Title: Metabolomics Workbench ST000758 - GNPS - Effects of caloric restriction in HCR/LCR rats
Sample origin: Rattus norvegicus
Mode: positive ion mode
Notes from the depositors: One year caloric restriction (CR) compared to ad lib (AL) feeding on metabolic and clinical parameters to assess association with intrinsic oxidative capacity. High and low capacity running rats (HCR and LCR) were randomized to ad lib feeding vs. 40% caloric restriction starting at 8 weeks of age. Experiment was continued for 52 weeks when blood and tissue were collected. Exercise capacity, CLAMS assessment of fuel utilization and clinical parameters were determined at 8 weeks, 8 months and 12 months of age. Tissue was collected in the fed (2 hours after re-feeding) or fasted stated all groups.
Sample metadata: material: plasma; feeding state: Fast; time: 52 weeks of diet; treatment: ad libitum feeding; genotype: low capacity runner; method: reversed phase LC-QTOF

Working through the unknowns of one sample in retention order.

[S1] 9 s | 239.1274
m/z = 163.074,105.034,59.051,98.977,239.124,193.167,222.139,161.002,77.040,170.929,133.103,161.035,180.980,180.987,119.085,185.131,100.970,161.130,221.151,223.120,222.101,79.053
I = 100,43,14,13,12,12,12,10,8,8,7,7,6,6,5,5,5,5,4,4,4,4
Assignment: Composition C13H19O4+; not identified further. This scan alone may not settle the call.

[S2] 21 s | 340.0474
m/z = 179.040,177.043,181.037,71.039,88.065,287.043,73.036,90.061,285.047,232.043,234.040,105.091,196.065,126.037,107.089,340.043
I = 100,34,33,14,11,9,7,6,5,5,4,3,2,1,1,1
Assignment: Formula candidates: C14H14NO7S+ (score 0.59, explains 65%). The first would be C14H13NO7S as [M+H]+.

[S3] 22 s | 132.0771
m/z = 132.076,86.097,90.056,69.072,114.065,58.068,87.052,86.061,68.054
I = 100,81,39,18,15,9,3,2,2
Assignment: Best ion formula, uncertain: C4H10N3O2+. This scan alone may not settle the call.

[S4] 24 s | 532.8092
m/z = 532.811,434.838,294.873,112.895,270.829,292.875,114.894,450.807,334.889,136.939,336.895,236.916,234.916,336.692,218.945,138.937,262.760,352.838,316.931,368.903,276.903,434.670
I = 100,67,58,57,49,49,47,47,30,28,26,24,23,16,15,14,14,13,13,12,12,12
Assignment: Likely inorganic or metal-containing ion.

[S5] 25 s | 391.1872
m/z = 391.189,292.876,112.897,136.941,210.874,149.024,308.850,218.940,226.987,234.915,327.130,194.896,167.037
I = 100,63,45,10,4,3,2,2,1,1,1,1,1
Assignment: Best ion formula, uncertain: C20H32KO5+. Another ion of the same compound would help confirm this. Much of the strong signal is not assigned to this ion.

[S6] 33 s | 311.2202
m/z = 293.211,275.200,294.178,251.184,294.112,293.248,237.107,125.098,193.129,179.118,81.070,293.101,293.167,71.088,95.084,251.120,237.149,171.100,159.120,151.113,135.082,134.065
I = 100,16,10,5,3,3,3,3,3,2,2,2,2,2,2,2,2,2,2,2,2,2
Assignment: Precursor loses H2O to 293.211, 2 H2O to 275.200. Tentatively the lipid FA 18:3;O2 (C18H30O4, [M+H]+). This scan alone may not settle the call.

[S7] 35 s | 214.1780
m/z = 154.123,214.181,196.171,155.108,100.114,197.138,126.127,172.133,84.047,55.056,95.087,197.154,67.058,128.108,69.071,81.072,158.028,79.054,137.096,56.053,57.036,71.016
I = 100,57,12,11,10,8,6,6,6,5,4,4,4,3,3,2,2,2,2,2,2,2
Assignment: Ion C12H24NO2+, likely [M+H]+ of C12H23NO2; structure open.

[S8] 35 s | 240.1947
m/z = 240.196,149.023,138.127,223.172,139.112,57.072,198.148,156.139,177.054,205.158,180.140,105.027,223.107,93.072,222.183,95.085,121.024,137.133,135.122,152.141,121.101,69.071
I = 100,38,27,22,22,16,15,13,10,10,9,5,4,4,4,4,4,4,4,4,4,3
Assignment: Precursor loses H2O + NH3 to 205.158, C3H6 to 198.148. Fragments: 198.148 C11H20NO2+, 139.112 C9H15O+, 138.127 C9H16N+. Ion C14H26NO2+, likely [M+H]+ of C14H25NO2; structure open.

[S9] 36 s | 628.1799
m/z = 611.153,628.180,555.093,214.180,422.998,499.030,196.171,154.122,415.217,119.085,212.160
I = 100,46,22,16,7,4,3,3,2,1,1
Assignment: Formula candidates: C22H34N3O18+ (score 0.54, explains 96%); C34H30NO11+ (score 0.29, explains 92%). If C22H34N3O18+: main product ions: 611.153 C22H31N2O18+, 555.093 C18H23N2O18+, 499.030 C14H15N2O18+, 422.998 C8H11N2O18+, 214.180 C12H24NO2+.

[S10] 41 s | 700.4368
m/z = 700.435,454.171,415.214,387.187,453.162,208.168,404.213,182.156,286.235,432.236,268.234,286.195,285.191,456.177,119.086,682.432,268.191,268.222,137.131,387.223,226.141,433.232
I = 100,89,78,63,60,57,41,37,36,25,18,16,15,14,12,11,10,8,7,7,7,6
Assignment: Precursor loses H2O to 682.432. Small ions: 119.086 C9H11+.

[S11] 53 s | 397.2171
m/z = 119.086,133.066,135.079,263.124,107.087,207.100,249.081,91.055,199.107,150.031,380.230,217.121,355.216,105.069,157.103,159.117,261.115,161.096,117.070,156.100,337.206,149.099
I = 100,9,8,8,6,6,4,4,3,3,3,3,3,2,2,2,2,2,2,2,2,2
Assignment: Small ions: 119.086 C9H11+, 107.087 C8H11+.

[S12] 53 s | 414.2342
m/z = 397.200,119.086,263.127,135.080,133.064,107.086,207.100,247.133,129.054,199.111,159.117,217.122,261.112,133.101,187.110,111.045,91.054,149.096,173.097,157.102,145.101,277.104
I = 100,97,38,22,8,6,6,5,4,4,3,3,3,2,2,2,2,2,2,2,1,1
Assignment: Small ions: 119.086 C9H11+, 107.086 C8H11+.

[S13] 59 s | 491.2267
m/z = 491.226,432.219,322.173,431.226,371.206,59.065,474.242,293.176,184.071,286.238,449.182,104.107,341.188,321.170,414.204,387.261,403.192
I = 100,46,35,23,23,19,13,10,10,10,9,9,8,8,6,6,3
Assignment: Precursor loses C3H6 to 449.182. Small ions: 104.107 C5H14NO+.

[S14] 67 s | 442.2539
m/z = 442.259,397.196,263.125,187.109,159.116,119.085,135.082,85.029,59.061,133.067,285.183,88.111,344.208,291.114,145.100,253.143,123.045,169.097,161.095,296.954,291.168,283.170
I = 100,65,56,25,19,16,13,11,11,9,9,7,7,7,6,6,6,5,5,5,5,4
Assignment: Precursor loses C2H7N to 397.196. Small ions: 135.082 C9H11O+, 119.085 C9H11+, 85.029 C4H5O2+.

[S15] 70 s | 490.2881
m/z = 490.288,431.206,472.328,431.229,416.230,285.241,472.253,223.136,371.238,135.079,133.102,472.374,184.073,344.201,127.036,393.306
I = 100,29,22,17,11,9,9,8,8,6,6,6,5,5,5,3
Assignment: Composition C22H46NNaO7P+; not identified further. This scan alone may not settle the call.
